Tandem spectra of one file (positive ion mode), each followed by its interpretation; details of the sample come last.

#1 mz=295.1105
91.053 | 530
107.048 | 2101 = C7H7O+ (C7H12N2O2S lost)
110.076 | 438
113.033 | 438
120.081 | 521 = C8H10N+ (C6H9NO3S lost)
130.081 | 475
133.053 | 411
136.075 | 4985 = C8H10NO+ (C6H9NO2S lost)
141.064 | 648 = C6H9N2O2+ (C8H10OS lost)
146.066 | 438
147.042 | 886
174.053 | 438
202.087 | 721 = C12H12NO2+ (C2H7NOS lost)
219.113 | 493 = C12H15N2O2+ (C2H4OS lost)
247.068 | 420
247.107 | 9999 = C13H15N2O3+ (CH4S lost)
247.157 | 484
248.107 | 1242
Annotation?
Ion C14H19N2O3S+, likely [M+H]+ of C14H18N2O3S; structure open. Retention time: 1.7 min.
Possible structures for C14H18N2O3S [M+H]+ (probability): CSCCC1NC(=O)C(Cc2ccc(O)cc2)NC1=O: 0.50 | other: 0.50

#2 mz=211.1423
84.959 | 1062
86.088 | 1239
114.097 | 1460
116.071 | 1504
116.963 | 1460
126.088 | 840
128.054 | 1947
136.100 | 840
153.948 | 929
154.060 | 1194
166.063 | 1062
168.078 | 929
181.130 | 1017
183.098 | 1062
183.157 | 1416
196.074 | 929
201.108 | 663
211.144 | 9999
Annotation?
Ion formula probably C11H19N2O2+. A better scan would help confirm this. Retention time: 1.7 min.

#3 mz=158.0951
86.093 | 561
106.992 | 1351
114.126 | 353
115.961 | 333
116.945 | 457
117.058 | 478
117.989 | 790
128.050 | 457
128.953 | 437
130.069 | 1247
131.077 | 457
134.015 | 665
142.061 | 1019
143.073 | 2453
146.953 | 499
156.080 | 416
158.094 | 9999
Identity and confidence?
The ion is C11H12N+. A better scan would help confirm this. Retention time: 1.7 min.

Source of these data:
Source given for the study: Homo sapiens
Acquired on: maXis
Strain: Oribacterium sinus F0268
Material: culture supernatant
Medium: brain heart infusion broth
Extract: SPE, 100% methanol elution
Method: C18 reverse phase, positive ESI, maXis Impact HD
Setting: anaerobic
Project: HMP cultures full set
